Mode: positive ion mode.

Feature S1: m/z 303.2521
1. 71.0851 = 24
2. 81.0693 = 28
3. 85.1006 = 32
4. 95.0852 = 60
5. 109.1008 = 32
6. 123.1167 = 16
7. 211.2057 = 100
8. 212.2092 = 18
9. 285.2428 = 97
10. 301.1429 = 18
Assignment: A weak lead: MG 14:0, C17H34O4, [M+H]+. tR 13.0 min.

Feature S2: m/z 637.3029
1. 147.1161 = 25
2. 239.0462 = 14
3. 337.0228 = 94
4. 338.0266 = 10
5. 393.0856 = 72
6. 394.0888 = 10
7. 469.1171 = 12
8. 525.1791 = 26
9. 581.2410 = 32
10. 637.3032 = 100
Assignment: Precursor loses C4H8 to 581.2410. Best ion formula, uncertain: C33H51O8P2+. tR 15.6 min.
Structure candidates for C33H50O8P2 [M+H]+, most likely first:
- CC(C)(C)c1ccc(OP2(=O)OCC3(CO2)COP(=O)(Oc2ccc(C(C)(C)C)cc2C(C)(C)C)OC3)c(C(C)(C)C)c1, p=47%
- something else, p=53%

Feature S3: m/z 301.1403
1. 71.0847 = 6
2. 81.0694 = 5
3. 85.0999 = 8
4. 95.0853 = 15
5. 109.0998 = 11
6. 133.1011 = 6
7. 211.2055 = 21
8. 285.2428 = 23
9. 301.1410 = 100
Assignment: Best ion formula, uncertain: C16H22NaO4+. tR 13.0 min.
Structure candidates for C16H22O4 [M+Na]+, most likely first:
- Dibutyl phthalate, CCCCOC(=O)c1ccccc1C(=O)OCCCC, p=18%
- something else, p=82%

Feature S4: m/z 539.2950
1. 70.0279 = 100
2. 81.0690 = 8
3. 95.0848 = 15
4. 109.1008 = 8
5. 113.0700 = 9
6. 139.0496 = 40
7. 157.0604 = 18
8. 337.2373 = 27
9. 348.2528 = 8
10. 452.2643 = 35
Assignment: Best ion formula, uncertain: C27H43N2O9+. tR 11.2 min.

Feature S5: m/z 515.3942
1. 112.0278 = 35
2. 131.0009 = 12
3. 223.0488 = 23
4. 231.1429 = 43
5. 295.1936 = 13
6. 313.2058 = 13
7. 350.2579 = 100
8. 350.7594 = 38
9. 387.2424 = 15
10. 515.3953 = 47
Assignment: Not annotated. tR 14.6 min.

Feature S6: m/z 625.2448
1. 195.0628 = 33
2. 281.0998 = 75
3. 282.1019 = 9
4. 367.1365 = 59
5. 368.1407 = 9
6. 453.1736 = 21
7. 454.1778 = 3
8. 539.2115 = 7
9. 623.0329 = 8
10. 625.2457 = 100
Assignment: Tentatively CC1CC(=O)OC(C)CC(=O)OC(C)CC(=O)OC(C)CC(=O)OC(C)CC(=O)OC(C)CC(=O)OC(C)CC(=O)O1 (C28H42O14, [M+Na]+). Class: Carboxylic acids and derivatives. tR 11.0 min.
Structure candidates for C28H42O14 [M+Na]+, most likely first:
- CC1CC(=O)OC(C)CC(=O)OC(C)CC(=O)OC(C)CC(=O)OC(C)CC(=O)OC(C)CC(=O)OC(C)CC(=O)O1, p=59%
- CCC1OC(=O)C(CC)OC(=O)C(CC)OC(=O)C(CC)OC(=O)C(CC)OC(=O)C(CC)OC(=O)C(CC)OC1=O, p=6%
- something else, p=35%

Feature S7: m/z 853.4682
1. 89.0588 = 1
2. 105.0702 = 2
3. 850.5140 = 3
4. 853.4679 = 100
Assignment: Best ion formula, uncertain: C46H70NaO13+. This ion alone may not settle the call. tR 12.4 min.

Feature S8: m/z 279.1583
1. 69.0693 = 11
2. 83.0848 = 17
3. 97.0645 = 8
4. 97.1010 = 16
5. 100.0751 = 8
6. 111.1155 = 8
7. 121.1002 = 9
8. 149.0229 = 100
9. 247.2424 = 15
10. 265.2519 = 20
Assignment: Tentatively Dibutyl phthalate, CCCCOC(=O)c1ccccc1C(=O)OCCCC or a related isomer (C16H22O4, [M+H]+). Class: Benzene and substituted derivatives. tR 14.8 min.
Structure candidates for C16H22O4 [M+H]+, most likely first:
- Dibutyl phthalate, CCCCOC(=O)c1ccccc1C(=O)OCCCC, p=19%
- Diisobutyl phthalate, CC(C)COC(=O)c1ccccc1C(=O)OCC(C)C, p=4%
- something else, p=77%

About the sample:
Organism: Burkholderia cenocepacia
Instrument: impact II
This injection: extract: C18 SPE; method: positive mode, impact II; strain: J2315; medium: M9 minimal medium; genotype: wild type
Dataset: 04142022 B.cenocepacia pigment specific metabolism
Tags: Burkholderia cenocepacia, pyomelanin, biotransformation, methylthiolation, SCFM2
